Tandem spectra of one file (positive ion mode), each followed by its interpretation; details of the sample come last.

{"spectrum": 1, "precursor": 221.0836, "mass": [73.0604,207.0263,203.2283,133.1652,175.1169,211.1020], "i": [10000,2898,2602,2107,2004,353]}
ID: Likely siloxane background ion. This scan alone may not settle the call. RT = 3525 s

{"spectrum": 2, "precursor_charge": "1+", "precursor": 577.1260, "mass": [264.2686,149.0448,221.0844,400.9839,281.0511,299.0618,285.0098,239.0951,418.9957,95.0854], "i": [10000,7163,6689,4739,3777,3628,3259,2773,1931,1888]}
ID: By mass alone: 95.0854 C7H11+. Formula: undetermined. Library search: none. RT = 3508 s

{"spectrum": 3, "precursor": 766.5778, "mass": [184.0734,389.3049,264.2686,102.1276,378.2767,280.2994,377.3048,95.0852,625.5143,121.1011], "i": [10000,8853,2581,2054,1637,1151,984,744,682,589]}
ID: Tentatively the lipid PC 36:3 (C44H82NO8P, [M+H-H2O]+). This scan alone may not settle the call. RT = 3530 s.
Annotated peaks: 625.5143: C34H74O7P+; 389.3049: C25H41O3+; 378.2767: C19H41NO4P+; 377.3048: C24H41O3+; 280.2994: C19H38N+; 264.2686: C18H34N+; 184.0734: C5H15NO4P+; 121.1011: C9H13+; 102.1276: C6H16N+; 95.0852: C7H11+

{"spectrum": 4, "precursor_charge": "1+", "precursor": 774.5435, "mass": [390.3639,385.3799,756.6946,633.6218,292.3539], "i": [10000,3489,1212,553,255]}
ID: Ion formula C45H77NO7P+; adduct and structure open. This scan alone may not settle the call. RT = 3310 s

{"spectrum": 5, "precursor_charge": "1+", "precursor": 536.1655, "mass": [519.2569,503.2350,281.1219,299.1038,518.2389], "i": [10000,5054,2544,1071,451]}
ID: Likely siloxane background ion. This scan alone may not settle the call. RT = 3309 s

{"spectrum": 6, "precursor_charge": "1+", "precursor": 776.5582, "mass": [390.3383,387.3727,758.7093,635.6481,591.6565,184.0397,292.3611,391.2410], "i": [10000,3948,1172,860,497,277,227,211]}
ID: Ion formula C45H79NO7P+; adduct and structure open. Likely class: Glycerophospholipids. This scan alone may not settle the call. RT = 3376 s.
Annotated peaks: 390.3383: C25H44NO2+

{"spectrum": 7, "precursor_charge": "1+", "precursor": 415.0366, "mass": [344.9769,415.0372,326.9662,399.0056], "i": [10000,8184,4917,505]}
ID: Likely inorganic or metal-containing ion. RT = 3312 s

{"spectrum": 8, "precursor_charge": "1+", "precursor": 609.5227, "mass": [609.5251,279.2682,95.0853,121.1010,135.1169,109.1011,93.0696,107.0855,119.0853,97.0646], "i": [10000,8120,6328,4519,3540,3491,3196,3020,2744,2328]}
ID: Tentative formulas, best first: C41H69O3+ (100% of fragment height); C36H69N2O5+ (97% of fragment height). The first would be C41H68O3 as [M+H]+. Assuming C41H69O3+: fragment formulas: 279.2682 C19H35O+, 135.1169 C10H15+, 121.1010 C9H13+, 119.0853 C9H11+, 109.1011 C8H13+, 107.0855 C8H11+, 97.0646 C6H9O+, 95.0853 C7H11+, 93.0696 C7H9+. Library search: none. RT = 3365 s

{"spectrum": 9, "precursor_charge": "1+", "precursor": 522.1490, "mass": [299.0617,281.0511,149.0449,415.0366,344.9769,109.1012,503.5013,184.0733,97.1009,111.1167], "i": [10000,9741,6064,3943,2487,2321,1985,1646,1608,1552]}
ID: By mass alone: 111.1167 C8H15+, 109.1012 C8H13+, 97.1009 C7H13+. Formula: undetermined. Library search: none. RT = 3231 s

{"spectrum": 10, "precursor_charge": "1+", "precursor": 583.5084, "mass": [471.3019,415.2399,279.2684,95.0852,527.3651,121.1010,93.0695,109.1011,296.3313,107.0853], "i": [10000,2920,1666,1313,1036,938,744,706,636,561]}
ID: By mass alone: 121.1010 C9H13+, 109.1011 C8H13+, 107.0853 C8H11+, 95.0852 C7H11+, 93.0695 C7H9+. Formula: undetermined. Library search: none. RT = 3335 s

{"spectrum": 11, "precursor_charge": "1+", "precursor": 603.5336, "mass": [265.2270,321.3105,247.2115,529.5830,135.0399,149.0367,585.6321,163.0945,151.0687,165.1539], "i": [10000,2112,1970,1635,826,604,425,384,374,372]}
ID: Ion formula C39H71O4+; adduct and structure open. This scan alone may not settle the call. Some main peaks are unassigned, so the spectrum may be mixed. RT = 3406 s

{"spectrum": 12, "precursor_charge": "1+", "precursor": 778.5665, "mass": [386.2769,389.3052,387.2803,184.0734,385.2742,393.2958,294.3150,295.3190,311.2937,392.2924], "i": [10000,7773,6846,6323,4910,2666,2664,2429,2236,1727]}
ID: Formula: undetermined. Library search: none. RT = 3474 s

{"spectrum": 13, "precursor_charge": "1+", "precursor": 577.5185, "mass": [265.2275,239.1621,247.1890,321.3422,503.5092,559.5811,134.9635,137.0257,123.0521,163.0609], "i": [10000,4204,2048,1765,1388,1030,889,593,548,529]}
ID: Ion formula C37H69O4+; adduct and structure open. This scan alone may not settle the call. Some main peaks are unassigned, so the spectrum may be mixed. RT = 3386 s

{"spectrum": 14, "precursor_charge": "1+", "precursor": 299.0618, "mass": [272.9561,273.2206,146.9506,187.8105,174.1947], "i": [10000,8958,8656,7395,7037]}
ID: Likely inorganic or metal-containing ion. RT = 3318 s

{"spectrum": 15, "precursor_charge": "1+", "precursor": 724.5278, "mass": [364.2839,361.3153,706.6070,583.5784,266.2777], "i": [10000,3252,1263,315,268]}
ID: Ion formula C41H75NO7P+; adduct and structure open. Likely class: Glycerophospholipids. This scan alone may not settle the call. RT = 3327 s.
Annotated peaks: 364.2839: C22H38NO3+

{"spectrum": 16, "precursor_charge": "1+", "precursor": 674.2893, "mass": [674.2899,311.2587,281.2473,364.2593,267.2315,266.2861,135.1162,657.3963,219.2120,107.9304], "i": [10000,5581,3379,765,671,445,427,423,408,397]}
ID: By mass alone: 135.1162 C10H15+. Formula: undetermined. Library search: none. RT = 3374 s

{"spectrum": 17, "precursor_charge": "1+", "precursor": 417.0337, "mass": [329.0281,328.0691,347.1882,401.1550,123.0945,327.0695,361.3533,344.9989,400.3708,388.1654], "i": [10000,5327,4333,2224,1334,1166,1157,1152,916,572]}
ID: Likely inorganic or metal-containing ion. This scan alone may not settle the call. RT = 3318 s

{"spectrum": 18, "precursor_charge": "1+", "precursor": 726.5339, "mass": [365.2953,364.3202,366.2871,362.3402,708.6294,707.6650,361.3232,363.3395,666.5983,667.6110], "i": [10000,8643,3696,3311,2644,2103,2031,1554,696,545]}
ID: Tentative composition C41H75NO7P+. What was isolated is the M+2 isotope of that ion. RT = 3334 s

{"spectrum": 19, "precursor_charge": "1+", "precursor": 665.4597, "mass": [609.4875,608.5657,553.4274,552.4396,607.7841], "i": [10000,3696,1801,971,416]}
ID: Tentative composition C42H64O4P+. What was isolated is the M+2 isotope of that ion. RT = 3511 s

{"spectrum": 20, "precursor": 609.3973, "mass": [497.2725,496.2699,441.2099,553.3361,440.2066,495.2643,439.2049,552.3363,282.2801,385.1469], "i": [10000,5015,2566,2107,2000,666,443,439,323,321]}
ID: Tentative composition C38H56O4P+. What was isolated is the M+2 isotope of that ion. RT = 3519 s

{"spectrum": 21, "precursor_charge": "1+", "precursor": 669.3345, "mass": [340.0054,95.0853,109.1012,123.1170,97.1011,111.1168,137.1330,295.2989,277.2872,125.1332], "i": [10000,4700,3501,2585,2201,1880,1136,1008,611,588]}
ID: By mass alone: 137.1330 C10H17+, 125.1332 C9H17+, 123.1170 C9H15+, 111.1168 C8H15+, 109.1012 C8H13+, 97.1011 C7H13+, 95.0853 C7H11+. Formula: undetermined. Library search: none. RT = 3373 s

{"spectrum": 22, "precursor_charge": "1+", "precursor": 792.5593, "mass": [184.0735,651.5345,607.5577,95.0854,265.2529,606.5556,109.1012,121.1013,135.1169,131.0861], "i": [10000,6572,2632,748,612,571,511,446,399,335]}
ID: By mass alone: 109.1012 C8H13+, 95.0854 C7H11+. Formula: undetermined. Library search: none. RT = 3262 s

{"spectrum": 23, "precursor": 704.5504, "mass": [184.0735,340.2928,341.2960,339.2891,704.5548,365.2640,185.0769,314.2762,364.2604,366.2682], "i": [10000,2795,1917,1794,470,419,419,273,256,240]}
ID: Tentatively the lipid PE O-34:2 (C39H76NO7P, [M+H]+). What was isolated is the M+2 isotope of that ion. RT = 3496 s

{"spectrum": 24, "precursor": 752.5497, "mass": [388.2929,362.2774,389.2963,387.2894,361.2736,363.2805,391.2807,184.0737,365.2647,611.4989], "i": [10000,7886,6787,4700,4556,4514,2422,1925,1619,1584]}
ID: Ion formula C43H77NO7P+; adduct and structure open. Likely class: Glycerophospholipids. What was isolated is the M+2 isotope of that ion. RT = 3354 s

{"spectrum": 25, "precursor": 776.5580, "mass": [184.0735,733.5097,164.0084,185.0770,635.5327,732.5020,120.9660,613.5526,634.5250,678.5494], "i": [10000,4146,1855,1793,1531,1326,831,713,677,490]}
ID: Ion formula C45H79NO7P+; adduct and structure open. Likely class: Glycerophospholipids. This scan alone may not settle the call. RT = 3540 s.
Annotated peaks: 613.5526: C41H73O3+; 184.0735: C5H15NO4P+

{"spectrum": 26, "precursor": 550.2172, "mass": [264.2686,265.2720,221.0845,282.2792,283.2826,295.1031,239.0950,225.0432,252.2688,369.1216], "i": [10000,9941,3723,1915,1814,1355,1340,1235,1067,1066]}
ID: Likely siloxane background ion. This scan alone may not settle the call. RT = 3516 s

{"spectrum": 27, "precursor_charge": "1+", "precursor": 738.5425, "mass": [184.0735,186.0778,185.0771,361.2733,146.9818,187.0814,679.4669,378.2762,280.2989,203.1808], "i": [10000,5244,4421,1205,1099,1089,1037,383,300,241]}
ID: C42H77NO7P+; most likely C42H76NO7P as [M+H]+. No structure assigned. Likely class: Glycerophospholipids. RT = 3408 s.
Annotated peaks: 679.4669: C39H68O7P+; 361.2733: C23H37O3+; 184.0735: C5H15NO4P+

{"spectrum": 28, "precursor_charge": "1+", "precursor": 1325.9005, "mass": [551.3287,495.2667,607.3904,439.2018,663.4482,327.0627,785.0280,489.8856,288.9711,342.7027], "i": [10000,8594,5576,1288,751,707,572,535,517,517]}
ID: Ion formula C84H127O8P2+; adduct and structure open. Another ion of the same compound would help confirm this. Some main peaks are unassigned, so the spectrum may be mixed. RT = 3515 s

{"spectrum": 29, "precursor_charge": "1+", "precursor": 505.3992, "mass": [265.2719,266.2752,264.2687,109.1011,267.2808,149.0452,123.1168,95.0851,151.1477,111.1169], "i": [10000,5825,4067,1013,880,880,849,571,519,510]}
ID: By mass alone: 151.1477 C11H19+, 123.1168 C9H15+, 111.1169 C8H15+, 109.1011 C8H13+, 95.0851 C7H11+. Formula: undetermined. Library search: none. RT = 3351 s

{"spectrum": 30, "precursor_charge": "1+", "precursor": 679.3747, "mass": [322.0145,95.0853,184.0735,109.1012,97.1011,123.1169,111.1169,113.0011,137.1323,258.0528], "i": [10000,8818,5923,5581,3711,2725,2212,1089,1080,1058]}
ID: By mass alone: 137.1323 C10H17+, 123.1169 C9H15+, 111.1169 C8H15+, 109.1012 C8H13+, 97.1011 C7H13+, 95.0853 C7H11+. Formula: undetermined. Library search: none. RT = 3311 s

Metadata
Species: Homo sapiens
Acquired on: LTQ Orbitrap Velos
Treatment: icMERS-CoV infection
Material: primary lung fibroblasts
Time: 0 h
Method: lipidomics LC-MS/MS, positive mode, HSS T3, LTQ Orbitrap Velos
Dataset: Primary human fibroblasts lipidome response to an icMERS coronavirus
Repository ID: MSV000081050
